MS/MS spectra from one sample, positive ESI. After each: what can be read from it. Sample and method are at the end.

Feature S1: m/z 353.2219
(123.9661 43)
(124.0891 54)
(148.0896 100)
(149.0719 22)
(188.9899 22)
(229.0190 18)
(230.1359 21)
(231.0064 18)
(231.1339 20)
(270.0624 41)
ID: Tentative composition C22H29N2O2+. Some main peaks are unassigned, so the spectrum may be mixed. tR 528 s.

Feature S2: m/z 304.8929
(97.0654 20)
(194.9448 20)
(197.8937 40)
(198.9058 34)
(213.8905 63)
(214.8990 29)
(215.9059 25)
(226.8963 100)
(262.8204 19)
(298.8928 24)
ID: Tentative composition C8H5Cl4O4+. Some main peaks are unassigned, so the spectrum may be mixed. tR 587 s.

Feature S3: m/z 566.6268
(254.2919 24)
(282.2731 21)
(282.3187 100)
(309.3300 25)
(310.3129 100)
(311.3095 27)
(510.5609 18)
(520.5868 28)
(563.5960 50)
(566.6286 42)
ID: Precursor loses C2H6O to 520.5868. tR 499 s.

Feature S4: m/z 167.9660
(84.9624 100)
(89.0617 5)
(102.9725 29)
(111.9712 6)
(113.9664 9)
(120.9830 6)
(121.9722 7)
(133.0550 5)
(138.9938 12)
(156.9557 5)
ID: Likely inorganic or metal-containing ion. tR 576 s.

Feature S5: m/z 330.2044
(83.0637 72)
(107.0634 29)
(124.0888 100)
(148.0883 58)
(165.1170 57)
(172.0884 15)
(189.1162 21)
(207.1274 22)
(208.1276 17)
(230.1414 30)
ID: No annotation. tR 524 s.

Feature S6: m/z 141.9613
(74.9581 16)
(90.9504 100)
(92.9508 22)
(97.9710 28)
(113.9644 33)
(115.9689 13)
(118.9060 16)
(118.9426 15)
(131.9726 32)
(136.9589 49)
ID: Likely inorganic or metal-containing ion. tR 537 s.

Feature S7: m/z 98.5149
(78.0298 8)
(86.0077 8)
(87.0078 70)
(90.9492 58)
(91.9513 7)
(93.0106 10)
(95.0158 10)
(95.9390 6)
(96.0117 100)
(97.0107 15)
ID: No confident match or formula. tR 535 s.

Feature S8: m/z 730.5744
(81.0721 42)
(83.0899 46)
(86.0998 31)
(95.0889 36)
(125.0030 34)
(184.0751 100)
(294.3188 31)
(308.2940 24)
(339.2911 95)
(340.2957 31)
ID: Ion formula C41H81NO7P+; adduct and structure open. Likely class: Glycerophospholipids. A better scan would help confirm this. tR 511 s.

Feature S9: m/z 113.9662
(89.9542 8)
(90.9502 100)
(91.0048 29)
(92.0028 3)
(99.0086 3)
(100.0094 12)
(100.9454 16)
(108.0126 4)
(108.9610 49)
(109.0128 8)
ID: Probably not a sample metabolite as such: iron adduct ion, FeC2H4NO+. tR 534 s.

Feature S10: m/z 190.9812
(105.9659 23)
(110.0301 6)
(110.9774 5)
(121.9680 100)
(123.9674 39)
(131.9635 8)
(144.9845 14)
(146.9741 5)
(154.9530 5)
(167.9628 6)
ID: Likely inorganic or metal-containing ion. tR 541 s.

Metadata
Acquired on: maXis
Run type: pooled QC
Title: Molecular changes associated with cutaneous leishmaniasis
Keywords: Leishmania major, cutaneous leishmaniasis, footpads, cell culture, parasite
